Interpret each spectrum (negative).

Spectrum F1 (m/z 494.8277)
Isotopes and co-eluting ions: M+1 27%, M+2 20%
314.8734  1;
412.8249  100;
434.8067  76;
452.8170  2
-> Reads as inorganic or metal-containing ion. Confidence 0.80. RT 0.3 min. Energy setting: 30.

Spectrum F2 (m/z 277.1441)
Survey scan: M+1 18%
96.9593  1;
176.9283  4;
194.9393  5;
197.9862  1;
198.9902  4;
205.1593  100 = C14H21O- loss of C2O3;
233.1032  24;
233.1544  87 = C15H21O2- loss of CO2;
259.0827  1;
277.1447  31 = C16H21O4- precursor
-> C16H21O4-; most likely C16H22O4 as [M-H]-. No structure assigned. Confidence 0.70. RT 0.5 min. Energy setting: 30.
Ranked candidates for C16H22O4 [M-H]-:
  CC1(C)CCCC2(C)C3C(=CCC12)C(=O)OC3OC=O, p=8%
  Octyl hydrogen phthalate, CCCCCCCCOC(=O)c1ccccc1C(=O)O, p=5%
  CC1=C(C(=O)C(=O)O)C(C)(C=O)CC2CC(C)(C)CC12, p=3%
  something else, p=84%

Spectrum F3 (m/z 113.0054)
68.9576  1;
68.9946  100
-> Reads as multiply charged ion. This ion alone may not settle the call. Confidence 0.90. The spectrum may be mixed. RT 0.6 min. Energy setting: 30.

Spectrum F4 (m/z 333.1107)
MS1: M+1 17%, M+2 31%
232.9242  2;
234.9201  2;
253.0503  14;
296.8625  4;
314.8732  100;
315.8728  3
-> Ion formula C15H22ClO6-; adduct and structure open. This ion alone may not settle the call. Much of the strong signal is not assigned to this ion. RT 0.6 min. Energy setting: 30.

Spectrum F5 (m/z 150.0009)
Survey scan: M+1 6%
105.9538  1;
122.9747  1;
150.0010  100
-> Ion formula C7H4NOS-; adduct and structure open. Possibly formed in the source. RT 0.7 min. Energy setting: 30.

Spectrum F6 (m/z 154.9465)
58.9834  2;
59.0127  100 = C2H3O2- loss of O2S2;
59.0430  1;
112.9845  2;
136.9358  4 = C2HO3S2- loss of H2O;
154.9465  63 = C2H3O4S2- precursor
-> Best ion formula, uncertain: C2H3O4S2-. Confidence 0.69. The spectrum may be mixed. RT 0.8 min. Energy setting: 30.

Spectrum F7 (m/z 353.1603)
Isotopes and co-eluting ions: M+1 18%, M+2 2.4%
96.9590  1;
191.1069  2 = C12H15O2-;
217.0865  15 = C13H13O3-;
235.0970  1 = C13H15O4-;
254.9062  3;
353.1602  100 = C18H25O7- precursor
-> Best ion formula, uncertain: C18H25O7-. Confidence 0.78. RT 0.9 min. Energy setting: 30.

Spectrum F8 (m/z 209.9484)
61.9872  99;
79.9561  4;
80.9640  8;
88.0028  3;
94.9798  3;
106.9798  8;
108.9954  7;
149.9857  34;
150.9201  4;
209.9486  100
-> Reads as inorganic or metal-containing ion. Confidence 0.80. The spectrum may be mixed. RT 1.6 min. Energy setting: 30.

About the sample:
Organism or sample type: Mus musculus
Acquired on: Thermo Q Exactive HF-X Orbitrap
Preparation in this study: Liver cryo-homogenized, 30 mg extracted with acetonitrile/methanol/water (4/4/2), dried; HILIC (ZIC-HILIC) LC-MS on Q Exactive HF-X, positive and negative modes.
Extract: acetonitrile/methanol/water 4/4/2
Material: Liver
Genotype: wild type
Treatment: fed (control)
Method: HILIC negative mode
Dataset: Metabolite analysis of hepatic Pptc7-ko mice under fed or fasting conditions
